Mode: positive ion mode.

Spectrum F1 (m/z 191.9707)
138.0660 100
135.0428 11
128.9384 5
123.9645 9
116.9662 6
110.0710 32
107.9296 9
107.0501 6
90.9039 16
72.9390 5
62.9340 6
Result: Formula: undetermined. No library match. Retention 751 s.

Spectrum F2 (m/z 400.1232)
238.0701 29 C11H12NO5+
220.0632 12
197.0653 11
196.0601 90 C9H10NO4+
192.0644 12
182.0426 24
179.0327 33
178.0497 100 C9H8NO3+
161.0235 13 C9H5O3+
160.0398 24 C9H6NO2+
152.0708 11 C8H10NO2+
151.0381 36 C8H7O3+
150.0546 62 C8H8NO2+
138.0543 13 C7H8NO2+
136.0401 48 C7H6NO2+
134.0599 28 C8H8NO+
132.0452 14 C8H6NO+
122.0611 18
Result: The ion is C17H22NO10+. Retention 161 s.
Possible structures (probability): CC(=O)NC1C(O)C=C(C(=O)O)OC1C(OC(C)=O)C(COC(C)=O)OC(C)=O as [M+H-H2O]+ (0.30); CC(=O)OCC(OC(C)=O)C(OC(C)=O)C1OC(C(=O)O)=CC2OC(C)=NC21 as [M+H]+ (0.23); CC(=O)NC1C(C(=O)CC(=O)O)OC(COC(C)=O)C(OC(C)=O)C1OC(C)=O as [M+H-H2O]+ (0.03); something else (0.44)

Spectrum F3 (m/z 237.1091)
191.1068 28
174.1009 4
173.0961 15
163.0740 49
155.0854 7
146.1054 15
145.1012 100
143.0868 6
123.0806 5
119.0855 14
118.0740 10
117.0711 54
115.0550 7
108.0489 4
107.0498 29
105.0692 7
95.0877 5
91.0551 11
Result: Formula: undetermined. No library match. Retention 245 s.

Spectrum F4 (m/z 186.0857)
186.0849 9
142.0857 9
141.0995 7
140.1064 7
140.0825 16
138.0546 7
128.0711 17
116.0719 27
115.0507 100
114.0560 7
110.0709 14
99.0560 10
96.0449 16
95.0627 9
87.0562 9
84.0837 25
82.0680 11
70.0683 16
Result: Low-mass fragments fit 110.0709 C5H8N3+, 87.0562 C3H7N2O+. Formula: undetermined. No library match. Retention 18 s.

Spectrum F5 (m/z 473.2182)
219.0998 37
217.0868 8 C13H13O3+
215.1411 20
215.1077 8 C14H15O2+
197.1315 9 C15H17+
192.1096 8
191.1062 100 C12H15O2+
180.1008 25
173.1291 9
172.1190 6
171.1159 12 C13H15+
170.1054 7
169.1055 6
168.1020 6
163.0749 18 C10H11O2+
159.1161 7 C12H15+
147.1164 9 C11H15+
145.1005 15 C11H13+
Result: Ion formula probably C26H33O8+. A better scan would help confirm this. Retention 250 s.

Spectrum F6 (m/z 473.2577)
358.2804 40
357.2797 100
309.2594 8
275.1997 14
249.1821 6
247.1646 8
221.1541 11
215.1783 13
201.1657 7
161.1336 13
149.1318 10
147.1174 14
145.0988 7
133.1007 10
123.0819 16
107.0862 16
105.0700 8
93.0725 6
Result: Ion formula probably C24H41O7S+. A better scan would help confirm this. Retention 314 s.

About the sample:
Species: Homo sapiens
MS platform: maXis
Preparation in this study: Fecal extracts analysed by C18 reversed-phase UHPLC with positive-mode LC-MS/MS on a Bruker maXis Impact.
Study design: Human fecal samples were collected at baseline and after ketone supplementation added to a ketogenic diet. The untargeted metabolomics design compares the same participants before and after supplementation.
Run details: method: C18 RP-UHPLC, positive mode, Bruker maXis Impact; material: feces; time: post supplementation; treatment: ketone supplementation with ketogenic diet
Title: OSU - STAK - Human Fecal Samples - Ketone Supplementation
